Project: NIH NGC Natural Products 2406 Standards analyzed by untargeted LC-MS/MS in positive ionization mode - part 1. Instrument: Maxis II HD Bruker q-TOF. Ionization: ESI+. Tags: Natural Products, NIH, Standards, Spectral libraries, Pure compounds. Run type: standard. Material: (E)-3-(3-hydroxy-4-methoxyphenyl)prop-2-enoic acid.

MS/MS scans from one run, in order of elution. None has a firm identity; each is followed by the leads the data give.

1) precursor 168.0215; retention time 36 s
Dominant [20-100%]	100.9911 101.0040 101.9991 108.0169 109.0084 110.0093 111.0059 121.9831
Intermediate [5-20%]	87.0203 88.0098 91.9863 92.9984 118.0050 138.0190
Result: Likely magnesium adduct ion: MgC5H8N2OS+. (p = 0.67)

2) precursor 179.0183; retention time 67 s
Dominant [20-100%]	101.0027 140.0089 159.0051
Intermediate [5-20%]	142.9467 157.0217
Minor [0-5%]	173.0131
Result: Tentative composition C4H12NaO2S2+. A better scan would help confirm this. Much of the strong signal is not assigned to this ion.

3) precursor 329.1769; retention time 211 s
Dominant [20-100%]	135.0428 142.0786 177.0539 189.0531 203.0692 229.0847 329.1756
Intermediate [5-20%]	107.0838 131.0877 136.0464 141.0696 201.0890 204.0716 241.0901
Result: Likely formula C20H24O4 ([M+H]+, ion C20H25O4+). (p = 0.78).
Annotated peaks: m/z 329.1756 C20H25O4+ (precursor); m/z 229.0847 C14H13O3+; m/z 203.0692 C12H11O3+; m/z 201.0890 C13H13O2+; m/z 189.0531 C11H9O3+; m/z 177.0539 C10H9O3+; m/z 141.0696 C11H9+; m/z 135.0428 C8H7O2+; m/z 107.0838 C8H11+
Candidates for C20H24O4 [M+H]+, with the chance of each: 0.14 C=CC(C)(CC(O)C=C(C)C)c1c(O)c2c(C)cccc2oc1=O; 0.03 CC(C)=CCCC(C)(O)C1Cc2c(c3c(C)cccc3oc2=O)O1; 0.83 something else

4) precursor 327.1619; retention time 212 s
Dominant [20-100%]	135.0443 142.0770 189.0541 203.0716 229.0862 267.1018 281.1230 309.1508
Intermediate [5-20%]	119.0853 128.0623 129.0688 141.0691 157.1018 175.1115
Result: Likely formula C20H22O4 ([M+H]+, ion C20H23O4+). (p = 0.75).
Annotated peaks: m/z 309.1508 C20H21O3+; m/z 267.1018 C17H15O3+; m/z 229.0862 C14H13O3+; m/z 203.0716 C12H11O3+; m/z 189.0541 C11H9O3+; m/z 175.1115 C12H15O+; m/z 157.1018 C12H13+; m/z 141.0691 C11H9+; m/z 135.0443 C8H7O2+; m/z 129.0688 C10H9+; m/z 119.0853 C9H11+

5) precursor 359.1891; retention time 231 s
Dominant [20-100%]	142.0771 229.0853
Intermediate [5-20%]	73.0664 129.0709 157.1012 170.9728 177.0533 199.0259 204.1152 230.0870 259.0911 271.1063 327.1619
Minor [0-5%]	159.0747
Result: Tentative composition C21H27O5+. A better scan would help confirm this. (p = 0.62).
Annotated peaks: m/z 327.1619 C20H23O4+; m/z 229.0853 C14H13O3+; m/z 177.0533 C10H9O3+; m/z 157.1012 C12H13+; m/z 129.0709 C10H9+; m/z 73.0664 C4H9O+

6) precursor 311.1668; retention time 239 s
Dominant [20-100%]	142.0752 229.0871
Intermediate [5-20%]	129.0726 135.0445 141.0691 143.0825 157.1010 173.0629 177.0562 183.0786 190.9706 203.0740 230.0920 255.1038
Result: Tentatively C=CC1(C)CC(C=C(C)C)Oc2c1c(=O)oc1cccc(C)c21 (C20H22O3, [M+H]+). (p = 0.51).
Annotated peaks: m/z 255.1038 C16H15O3+; m/z 229.0871 C14H13O3+; m/z 183.0786 C13H11O+; m/z 177.0562 C10H9O3+; m/z 157.1010 C12H13+; m/z 141.0691 C11H9+; m/z 135.0445 C8H7O2+
Candidates for C20H22O3 [M+H]+, with the chance of each: 0.51 C=CC1(C)CC(C=C(C)C)Oc2c1c(=O)oc1cccc(C)c21; 0.49 something else

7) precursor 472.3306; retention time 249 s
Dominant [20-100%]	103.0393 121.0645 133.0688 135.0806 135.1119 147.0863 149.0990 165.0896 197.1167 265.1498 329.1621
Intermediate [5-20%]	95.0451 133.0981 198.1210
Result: Tentative composition C25H46NO7+. A better scan would help confirm this. (p = 0.87).
Annotated peaks: m/z 329.1621 C16H25O7+; m/z 197.1167 C11H17O3+; m/z 165.0896 C10H13O2+; m/z 135.0806 C9H11O+; m/z 121.0645 C8H9O+; m/z 103.0393 C4H7O3+

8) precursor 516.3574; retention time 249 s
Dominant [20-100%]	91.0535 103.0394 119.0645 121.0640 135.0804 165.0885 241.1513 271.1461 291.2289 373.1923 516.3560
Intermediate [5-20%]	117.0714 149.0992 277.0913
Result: [M+NH4]+ of C27H46O8; a weak lead is CCCCCCCCCc1ccc(OCCOCCOCCOCCOCCOCC(=O)O)cc1 or something close to it. A better scan would help confirm this. (p = 0.51).
Annotated peaks: m/z 516.3560 C27H50NO8+ (precursor); m/z 291.2289 C19H31O2+; m/z 277.0913 C11H17O8+; m/z 271.1461 C21H19+; m/z 135.0804 C9H11O+; m/z 121.0640 C8H9O+; m/z 117.0714 C9H9+; m/z 103.0394 C4H7O3+; m/z 91.0535 C7H7+
Candidates for C27H46O8 [M+NH4]+, with the chance of each: 0.34 CCCCCCCCCc1ccc(OCCOCCOCCOCCOCCOCC(=O)O)cc1; 0.07 CCC(C)CCC(CC)c1ccc(OCCOCCOCCOCCOCCOCC(=O)O)cc1; 0.59 something else

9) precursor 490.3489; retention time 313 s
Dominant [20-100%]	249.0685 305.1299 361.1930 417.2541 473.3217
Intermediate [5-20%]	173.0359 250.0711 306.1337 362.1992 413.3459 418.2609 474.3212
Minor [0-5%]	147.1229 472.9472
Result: Tentative composition C29H49NO3P+. Likely class: Benzene and substituted derivatives. A better scan would help confirm this. (p = 0.74).
Annotated peaks: m/z 473.3217 C29H46O3P+; m/z 417.2541 C25H38O3P+; m/z 361.1930 C21H30O3P+; m/z 305.1299 C17H22O3P+; m/z 173.0359 C7H10O3P+
Candidates for C29H45O3P [M+NH4]+, with the chance of each: 0.25 bis(2,4-ditert-butylphenyl) methyl phosphite, COP(Oc1ccc(C(C)(C)C)cc1C(C)(C)C)Oc1ccc(C(C)(C)C)cc1C(C)(C)C; 0.07 CC(C)(C)c1ccc(OP(C)(=O)Oc2ccc(C(C)(C)C)cc2C(C)(C)C)c(C(C)(C)C)c1; 0.68 something else

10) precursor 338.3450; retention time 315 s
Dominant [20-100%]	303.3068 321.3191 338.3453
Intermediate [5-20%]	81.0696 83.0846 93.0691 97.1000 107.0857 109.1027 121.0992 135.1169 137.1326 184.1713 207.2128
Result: Tentatively the lipid FA 22:1 amide (C22H43NO, [M+H]+). (p = 0.56).
Annotated peaks: m/z 338.3453 C22H44NO+ (precursor); m/z 321.3191 C22H41O+; m/z 303.3068 C22H39+; m/z 207.2128 C15H27+; m/z 184.1713 C11H22NO+; m/z 137.1326 C10H17+; m/z 135.1169 C10H15+; m/z 109.1027 C8H13+; m/z 107.0857 C8H11+; m/z 97.1000 C7H13+; m/z 93.0691 C7H9+; m/z 83.0846 C6H11+; m/z 81.0696 C6H9+

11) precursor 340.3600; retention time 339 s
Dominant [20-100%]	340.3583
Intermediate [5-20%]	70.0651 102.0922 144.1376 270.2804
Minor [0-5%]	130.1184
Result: [M+H]+ of C22H45NO; a weak lead is N-tetradecyloctanamide, CCCCCCCCCCCCCCNC(=O)CCCCCCC or something close to it. Likely class: Fatty Acyls. (p = 0.55).
Annotated peaks: m/z 340.3583 C22H46NO+ (precursor); m/z 270.2804 C17H36NO+; m/z 144.1376 C8H18NO+; m/z 102.0922 C5H12NO+; m/z 70.0651 C4H8N+
Candidates for C22H45NO [M+H]+, with the chance of each: 0.55 N-tetradecyloctanamide, CCCCCCCCCCCCCCNC(=O)CCCCCCC; 0.06 amylamine-C17:0, CCCCCCCCCCCCCCCCC(=O)NCCCCC; 0.39 something else

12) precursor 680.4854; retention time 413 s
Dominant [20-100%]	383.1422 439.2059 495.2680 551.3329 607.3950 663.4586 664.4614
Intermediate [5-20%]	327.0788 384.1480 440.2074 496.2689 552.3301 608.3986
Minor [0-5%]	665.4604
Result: Likely Tris(2,4-di-tert-butylphenyl)phosphate, CC(C)(C)c1ccc(OP(=O)(Oc2ccc(C(C)(C)C)cc2C(C)(C)C)Oc2ccc(C(C)(C)C)cc2C(C)(C)C)c(C(C)(C)C)c1 (C42H63O4P, [M+NH4]+). Likely class: Organic phosphoric acids and derivatives. (p = 0.84).
Annotated peaks: m/z 663.4586 C42H64O4P+; m/z 607.3950 C38H56O4P+; m/z 552.3301 C33H47NO4P+; m/z 551.3329 C34H48O4P+; m/z 495.2680 C30H40O4P+; m/z 439.2059 C26H32O4P+; m/z 383.1422 C22H24O4P+
Candidates for C42H63O4P [M+NH4]+, with the chance of each: 0.84 Tris(2,4-di-tert-butylphenyl)phosphate, CC(C)(C)c1ccc(OP(=O)(Oc2ccc(C(C)(C)C)cc2C(C)(C)C)Oc2ccc(C(C)(C)C)cc2C(C)(C)C)c(C(C)(C)C)c1; 0.16 something else

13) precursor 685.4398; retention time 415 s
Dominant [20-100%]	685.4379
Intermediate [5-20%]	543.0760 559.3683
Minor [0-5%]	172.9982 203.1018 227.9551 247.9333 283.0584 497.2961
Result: The ion is C42H63NaO4P+. This ion alone may not settle the call.

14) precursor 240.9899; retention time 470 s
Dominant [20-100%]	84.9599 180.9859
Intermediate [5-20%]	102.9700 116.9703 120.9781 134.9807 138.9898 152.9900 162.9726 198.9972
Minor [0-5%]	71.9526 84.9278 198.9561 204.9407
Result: Likely inorganic or metal-containing ion. (p = 0.80)

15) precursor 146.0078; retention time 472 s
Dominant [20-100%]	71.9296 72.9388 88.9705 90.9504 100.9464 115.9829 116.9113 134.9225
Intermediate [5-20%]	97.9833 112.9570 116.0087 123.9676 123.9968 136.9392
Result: Likely inorganic or metal-containing ion. A better scan would help confirm this. (p = 0.77)

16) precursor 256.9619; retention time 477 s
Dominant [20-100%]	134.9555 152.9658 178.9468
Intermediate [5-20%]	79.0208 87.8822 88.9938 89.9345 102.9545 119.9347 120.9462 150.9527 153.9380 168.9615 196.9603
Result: Likely inorganic or metal-containing ion. (p = 0.80)

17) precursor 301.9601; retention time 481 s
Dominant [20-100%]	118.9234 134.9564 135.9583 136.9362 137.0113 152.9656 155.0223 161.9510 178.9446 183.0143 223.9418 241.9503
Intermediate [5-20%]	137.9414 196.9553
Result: Likely inorganic or metal-containing ion. (p = 0.80)
